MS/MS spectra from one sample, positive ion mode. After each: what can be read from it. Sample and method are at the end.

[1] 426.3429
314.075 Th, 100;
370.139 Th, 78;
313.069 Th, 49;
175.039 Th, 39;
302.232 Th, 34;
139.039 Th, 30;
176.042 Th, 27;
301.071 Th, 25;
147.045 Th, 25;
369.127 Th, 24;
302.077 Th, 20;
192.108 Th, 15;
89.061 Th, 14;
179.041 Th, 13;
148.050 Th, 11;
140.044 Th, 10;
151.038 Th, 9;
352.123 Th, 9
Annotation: Fragments with one fitting formula: 89.061 C4H9O2+. Eluted at 410 s.

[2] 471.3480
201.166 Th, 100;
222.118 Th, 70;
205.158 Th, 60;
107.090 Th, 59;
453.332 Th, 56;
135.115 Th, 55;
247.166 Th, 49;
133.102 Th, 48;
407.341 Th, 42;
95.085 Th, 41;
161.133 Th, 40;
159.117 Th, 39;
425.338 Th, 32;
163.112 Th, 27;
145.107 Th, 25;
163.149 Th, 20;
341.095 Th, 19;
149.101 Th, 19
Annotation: The ion is C30H47O4+. Eluted at 401 s.

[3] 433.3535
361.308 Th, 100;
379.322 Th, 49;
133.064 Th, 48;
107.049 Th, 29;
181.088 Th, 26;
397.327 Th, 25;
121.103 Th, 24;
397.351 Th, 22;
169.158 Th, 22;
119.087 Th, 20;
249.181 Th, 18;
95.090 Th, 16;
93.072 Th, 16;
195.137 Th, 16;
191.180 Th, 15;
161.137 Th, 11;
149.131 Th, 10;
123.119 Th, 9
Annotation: C24H49O6+; most likely C24H48O6 as [M+H]+. No structure assigned. Class: Fatty Acyls. This scan alone may not settle the call. Confidence 0.87. Eluted at 396 s.
Chance of each structure for C24H48O6 [M+H]+: 0.11 Tetrasclerol F, CCCCCCCCCC(O)C(O)CCC(O)C(O)CCCCCCCCC(=O)O; 0.89 none of these
Peak formulas, by exact mass: 379.322 C24H43O3+ (loss of 3 H2O); 361.308 C24H41O2+ (loss of H8O4); 195.137 C12H19O2+; 191.180 C14H23+; 181.088 C10H13O3+; 169.158 C11H21O+; 149.131 C11H17+; 133.064 C9H9O+; 121.103 C9H13+; 119.087 C9H11+; 107.049 C7H7O+; 93.072 C7H9+

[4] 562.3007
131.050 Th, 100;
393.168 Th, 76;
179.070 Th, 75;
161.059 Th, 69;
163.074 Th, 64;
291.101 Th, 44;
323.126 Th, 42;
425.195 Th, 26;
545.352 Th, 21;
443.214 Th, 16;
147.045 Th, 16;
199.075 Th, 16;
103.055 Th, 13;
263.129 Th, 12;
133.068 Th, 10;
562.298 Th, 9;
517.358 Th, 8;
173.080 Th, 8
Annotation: [M+NH4]+ of C30H40O9; a weak lead is COc1cc(C(O)C(COC(=O)CC(C)C)Oc2ccc(C=CCOC(=O)CC(C)C)cc2OC)ccc1O or something close to it. Confidence 0.51. Eluted at 401 s.
Chance of each structure for C30H40O9 [M+NH4]+: 0.26 COc1cc(C(O)C(COC(=O)CC(C)C)Oc2ccc(C=CCOC(=O)CC(C)C)cc2OC)ccc1O; 0.74 none of these
Peak formulas, by exact mass: 562.298 precursor; 291.101 C19H15O3+; 263.129 C15H19O4+; 199.075 C13H11O2+; 179.070 C10H11O3+; 173.080 C8H13O4+; 163.074 C10H11O2+; 161.059 C10H9O2+; 147.045 C9H7O2+; 131.050 C9H7O+; 103.055 C8H7+

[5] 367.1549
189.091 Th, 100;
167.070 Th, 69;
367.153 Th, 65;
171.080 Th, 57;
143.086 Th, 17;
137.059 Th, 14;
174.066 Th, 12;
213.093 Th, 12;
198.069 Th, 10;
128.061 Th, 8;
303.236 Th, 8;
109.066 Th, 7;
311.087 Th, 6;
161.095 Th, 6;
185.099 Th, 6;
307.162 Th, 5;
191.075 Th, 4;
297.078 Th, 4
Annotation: C22H23O5+; most likely C22H22O5 as [M+H]+. No structure assigned. This scan alone may not settle the call. Confidence 0.92. Eluted at 406 s.
Peak formulas, by exact mass: 367.153 precursor; 213.093 C14H13O2+; 189.091 C12H13O2+; 171.080 C12H11O+; 167.070 C9H11O3+; 143.086 C11H11+; 137.059 C8H9O2+; 109.066 C7H9O+

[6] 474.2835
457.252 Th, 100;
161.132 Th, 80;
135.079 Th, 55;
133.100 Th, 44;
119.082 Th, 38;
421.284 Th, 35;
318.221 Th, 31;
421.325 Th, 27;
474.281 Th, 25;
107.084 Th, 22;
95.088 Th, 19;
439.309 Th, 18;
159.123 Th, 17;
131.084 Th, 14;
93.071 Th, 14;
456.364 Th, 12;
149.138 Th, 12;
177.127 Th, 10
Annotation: Fragments with one fitting formula: 93.071 C7H9+. Eluted at 411 s.

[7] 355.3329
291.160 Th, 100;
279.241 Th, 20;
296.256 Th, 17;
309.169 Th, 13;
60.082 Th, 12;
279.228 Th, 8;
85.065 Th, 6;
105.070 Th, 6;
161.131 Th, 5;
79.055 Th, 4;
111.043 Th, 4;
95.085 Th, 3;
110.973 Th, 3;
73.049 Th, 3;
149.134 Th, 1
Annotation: Ion formula probably C21H43N2O2+. This scan alone may not settle the call. Much of the strong signal is not assigned to this ion. Eluted at 405 s.

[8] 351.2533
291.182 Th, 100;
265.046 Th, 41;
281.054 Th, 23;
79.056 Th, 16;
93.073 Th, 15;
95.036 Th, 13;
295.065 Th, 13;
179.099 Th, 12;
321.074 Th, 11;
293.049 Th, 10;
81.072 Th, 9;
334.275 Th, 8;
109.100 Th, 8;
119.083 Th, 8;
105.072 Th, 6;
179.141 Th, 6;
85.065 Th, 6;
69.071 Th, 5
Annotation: Fragments with one fitting formula: 79.056 C6H7+, 69.071 C5H9+. Eluted at 402 s.

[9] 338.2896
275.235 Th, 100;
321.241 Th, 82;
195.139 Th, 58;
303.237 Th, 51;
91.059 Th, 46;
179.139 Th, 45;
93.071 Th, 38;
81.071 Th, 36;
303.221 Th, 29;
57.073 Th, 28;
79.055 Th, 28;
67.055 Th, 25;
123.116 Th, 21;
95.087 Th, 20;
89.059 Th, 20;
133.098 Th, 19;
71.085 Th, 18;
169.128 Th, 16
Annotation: Ion formula probably C17H40NO5+. This spectrum alone may not be enough to confirm it. Much of the strong signal is not assigned to this ion. Eluted at 410 s.

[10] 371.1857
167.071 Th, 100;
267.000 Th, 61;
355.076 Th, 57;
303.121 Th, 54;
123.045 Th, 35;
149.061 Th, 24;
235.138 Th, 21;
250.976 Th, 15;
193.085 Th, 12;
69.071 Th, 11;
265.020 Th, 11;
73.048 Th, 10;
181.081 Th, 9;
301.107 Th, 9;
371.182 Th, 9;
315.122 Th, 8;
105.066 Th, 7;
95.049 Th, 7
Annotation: C22H27O5+; most likely C22H26O5 as [M+H]+. No structure assigned. Confidence 0.87. Eluted at 400 s.
Peak formulas, by exact mass: 371.182 precursor; 315.122 C18H19O5+ (loss of C4H8); 303.121 C17H19O5+ (loss of C5H8); 301.107 C17H17O5+ (loss of C5H10); 193.085 C11H13O3+; 167.071 C9H11O3+; 149.061 C9H9O2+; 123.045 C7H7O2+; 95.049 C6H7O+; 69.071 C5H9+

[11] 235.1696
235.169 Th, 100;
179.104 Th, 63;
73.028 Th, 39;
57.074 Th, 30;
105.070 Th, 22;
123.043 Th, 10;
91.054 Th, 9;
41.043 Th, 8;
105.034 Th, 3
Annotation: Likely 3,5-Ditert-butyl-4-hydroxybenzaldehyde, CC(C)(C)c1cc(C=O)cc(C(C)(C)C)c1O (C15H22O2, [M+H]+). Eluted at 401 s.

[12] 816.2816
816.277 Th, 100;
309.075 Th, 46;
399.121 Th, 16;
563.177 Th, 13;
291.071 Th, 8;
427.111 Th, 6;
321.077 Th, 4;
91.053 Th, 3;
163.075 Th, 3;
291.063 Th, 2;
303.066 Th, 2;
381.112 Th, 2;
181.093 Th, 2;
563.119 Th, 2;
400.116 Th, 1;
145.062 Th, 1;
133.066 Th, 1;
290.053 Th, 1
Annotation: Ion formula probably C50H42NO10+. Confidence 0.65. Eluted at 407 s.
Chance of each structure for C50H38O10 [M+NH4]+: 0.51 O=C(Cc1ccccc1)Oc1c(OC(=O)Cc2ccccc2)c(-c2ccc(O)cc2)c(OC(=O)Cc2ccccc2)c(OC(=O)Cc2ccccc2)c1-c1ccc(O)cc1; 0.49 none of these
Peak formulas, by exact mass: 816.277 precursor; 563.177 C34H27O8+; 381.112 C25H17O4+; 321.077 C19H13O5+; 309.075 C18H13O5+; 303.066 C19H11O4+; 291.071 C11H15O9+; 291.063 C18H11O4+; 163.075 C10H11O2+; 91.053 C7H7+

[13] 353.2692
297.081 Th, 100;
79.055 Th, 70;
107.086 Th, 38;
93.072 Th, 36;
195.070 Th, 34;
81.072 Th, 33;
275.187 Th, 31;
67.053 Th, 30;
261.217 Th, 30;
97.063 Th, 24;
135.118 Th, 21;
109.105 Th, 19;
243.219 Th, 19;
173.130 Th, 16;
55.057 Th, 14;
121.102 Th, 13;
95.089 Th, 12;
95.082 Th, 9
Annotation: The ion is C21H37O4+. Eluted at 407 s.

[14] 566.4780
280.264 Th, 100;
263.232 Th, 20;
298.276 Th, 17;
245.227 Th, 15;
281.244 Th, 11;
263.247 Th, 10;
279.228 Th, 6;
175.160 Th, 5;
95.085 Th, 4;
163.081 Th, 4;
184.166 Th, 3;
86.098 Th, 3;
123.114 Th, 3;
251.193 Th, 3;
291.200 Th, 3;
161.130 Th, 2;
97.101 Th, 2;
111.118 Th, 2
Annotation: Ion formula probably C34H64NO5+. Confidence 0.86. Eluted at 403 s.
Peak formulas, by exact mass: 298.276 C18H36NO2+; 280.264 C18H34NO+; 245.227 C18H29+; 95.085 C7H11+

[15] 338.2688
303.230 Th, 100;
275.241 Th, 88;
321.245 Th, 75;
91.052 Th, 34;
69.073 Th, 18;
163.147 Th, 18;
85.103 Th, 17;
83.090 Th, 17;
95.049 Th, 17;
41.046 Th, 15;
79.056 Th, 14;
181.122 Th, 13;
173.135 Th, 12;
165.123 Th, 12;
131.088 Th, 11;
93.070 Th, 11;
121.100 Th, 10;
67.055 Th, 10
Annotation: The ion is C20H36NO3+. This scan alone may not settle the call. Eluted at 402 s.

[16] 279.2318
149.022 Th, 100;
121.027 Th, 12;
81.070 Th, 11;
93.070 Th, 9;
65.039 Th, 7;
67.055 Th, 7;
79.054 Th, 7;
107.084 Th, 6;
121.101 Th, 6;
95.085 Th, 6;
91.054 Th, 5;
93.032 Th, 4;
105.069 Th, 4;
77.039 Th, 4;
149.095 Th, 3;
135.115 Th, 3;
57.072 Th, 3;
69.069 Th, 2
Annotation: The ion is C18H31O2+. Much of the strong signal is not assigned to this ion. Eluted at 404 s.

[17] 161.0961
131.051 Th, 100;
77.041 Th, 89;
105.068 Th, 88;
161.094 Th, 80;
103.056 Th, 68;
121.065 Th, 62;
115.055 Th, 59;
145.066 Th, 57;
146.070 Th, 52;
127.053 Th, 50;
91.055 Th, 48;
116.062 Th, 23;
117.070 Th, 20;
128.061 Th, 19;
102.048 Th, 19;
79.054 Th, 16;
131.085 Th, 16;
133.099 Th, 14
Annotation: Precursor loses CH2O to 131.085, C2H6O to 115.055. Fragments with one fitting formula: 115.055 C9H7+, 91.055 C7H7+. Possible markers: 91.055 (benzyl or tropylium). Eluted at 407 s.

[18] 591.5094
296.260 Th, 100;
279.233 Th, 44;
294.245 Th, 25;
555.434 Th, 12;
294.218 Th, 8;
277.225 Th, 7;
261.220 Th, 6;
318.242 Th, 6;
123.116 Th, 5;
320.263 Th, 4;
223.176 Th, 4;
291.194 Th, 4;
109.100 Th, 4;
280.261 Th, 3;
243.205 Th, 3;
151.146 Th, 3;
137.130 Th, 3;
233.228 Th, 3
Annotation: Ion formula probably C36H67N2O4+. Another ion of the same compound would help confirm this. Confidence 0.62. Eluted at 406 s.
Peak formulas, by exact mass: 318.242 C20H32NO2+; 296.260 C18H34NO2+; 294.245 C18H32NO2+; 291.194 C18H27O3+; 279.233 C18H31O2+; 123.116 C9H15+

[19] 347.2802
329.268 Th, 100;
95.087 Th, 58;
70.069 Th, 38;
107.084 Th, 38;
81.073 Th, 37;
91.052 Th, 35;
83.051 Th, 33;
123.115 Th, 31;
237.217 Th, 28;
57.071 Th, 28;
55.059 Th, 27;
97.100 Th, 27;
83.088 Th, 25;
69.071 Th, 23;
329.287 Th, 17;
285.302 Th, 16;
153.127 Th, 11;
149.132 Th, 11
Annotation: Ion formula probably C19H39O5+. Another ion of the same compound would help confirm this. Confidence 0.68. Eluted at 396 s.
Peak formulas, by exact mass: 329.268 C19H37O4+ (loss of H2O); 153.127 C10H17O+; 149.132 C11H17+; 107.084 C8H11+; 97.100 C7H13+; 95.087 C7H11+; 69.071 C5H9+; 57.071 C4H9+

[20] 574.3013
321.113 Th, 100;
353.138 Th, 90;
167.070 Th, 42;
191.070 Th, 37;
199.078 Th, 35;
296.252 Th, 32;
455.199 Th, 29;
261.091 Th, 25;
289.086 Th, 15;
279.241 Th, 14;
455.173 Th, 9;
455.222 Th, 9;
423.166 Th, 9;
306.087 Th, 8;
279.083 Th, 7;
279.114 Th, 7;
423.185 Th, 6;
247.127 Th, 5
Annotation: The ion is C31H44NO9+. Class: 2-arylbenzofuran flavonoids. Confidence 0.98. Eluted at 414 s.
Peak formulas, by exact mass: 455.222 C30H31O4+; 423.166 C21H27O9+; 353.138 C21H21O5+; 289.086 C19H13O3+; 279.083 C21H11O+; 261.091 C18H13O2+; 191.070 C11H11O3+; 167.070 C9H11O3+

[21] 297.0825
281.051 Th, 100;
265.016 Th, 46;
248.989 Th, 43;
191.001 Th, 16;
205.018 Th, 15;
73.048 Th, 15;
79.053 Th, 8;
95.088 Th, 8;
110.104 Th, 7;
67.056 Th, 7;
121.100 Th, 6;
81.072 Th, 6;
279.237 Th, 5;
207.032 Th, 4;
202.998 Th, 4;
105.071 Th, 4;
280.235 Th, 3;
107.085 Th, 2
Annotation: Likely siloxane background ion. Confidence 0.95. Eluted at 396 s.

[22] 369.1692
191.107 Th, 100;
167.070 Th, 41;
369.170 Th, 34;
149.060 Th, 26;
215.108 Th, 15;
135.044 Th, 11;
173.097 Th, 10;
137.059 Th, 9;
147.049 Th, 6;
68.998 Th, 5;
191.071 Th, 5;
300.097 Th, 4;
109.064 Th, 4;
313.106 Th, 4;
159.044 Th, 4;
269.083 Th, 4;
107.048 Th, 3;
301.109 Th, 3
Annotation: Ion formula probably C22H25O5+. Confidence 0.51. Eluted at 404 s.
Peak formulas, by exact mass: 369.170 precursor; 313.106 C18H17O5+ (loss of C4H8); 215.108 C14H15O2+; 191.107 C12H15O2+; 191.071 C11H11O3+; 173.097 C12H13O+; 167.070 C9H11O3+; 149.060 C9H9O2+; 137.059 C8H9O2+; 135.044 C8H7O2+; 109.064 C7H9O+; 68.998 C3HO2+

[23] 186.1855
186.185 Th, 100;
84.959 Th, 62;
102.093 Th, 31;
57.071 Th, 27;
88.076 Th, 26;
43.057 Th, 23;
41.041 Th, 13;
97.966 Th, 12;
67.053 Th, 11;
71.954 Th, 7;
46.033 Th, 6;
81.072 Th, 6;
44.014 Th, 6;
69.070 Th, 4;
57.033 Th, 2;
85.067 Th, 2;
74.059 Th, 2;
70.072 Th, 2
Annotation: The ion is C11H24NO+. Eluted at 395 s.

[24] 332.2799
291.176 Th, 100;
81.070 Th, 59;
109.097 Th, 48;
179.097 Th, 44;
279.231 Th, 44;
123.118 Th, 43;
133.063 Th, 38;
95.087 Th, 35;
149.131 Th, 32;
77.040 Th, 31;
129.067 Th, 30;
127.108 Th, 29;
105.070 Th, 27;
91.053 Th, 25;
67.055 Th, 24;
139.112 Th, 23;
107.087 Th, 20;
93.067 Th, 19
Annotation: Ion formula probably C18H38NO4+. Another ion of the same compound would help confirm this. Eluted at 402 s.

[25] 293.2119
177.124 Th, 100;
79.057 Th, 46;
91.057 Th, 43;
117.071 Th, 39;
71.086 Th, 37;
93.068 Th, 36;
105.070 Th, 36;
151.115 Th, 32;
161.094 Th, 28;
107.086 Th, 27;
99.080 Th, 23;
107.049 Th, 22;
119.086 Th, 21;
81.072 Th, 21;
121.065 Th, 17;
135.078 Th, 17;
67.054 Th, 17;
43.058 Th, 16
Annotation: The ion is C18H29O3+. Much of the strong signal is not assigned to this ion. Eluted at 413 s.

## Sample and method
Source given for the study: unidentified soil organisms
MS platform: TripleTOF 5600
Method: positive mode, TripleTOF 5600
Material: soil
Title: Nitrogen deposition soil samples
Repository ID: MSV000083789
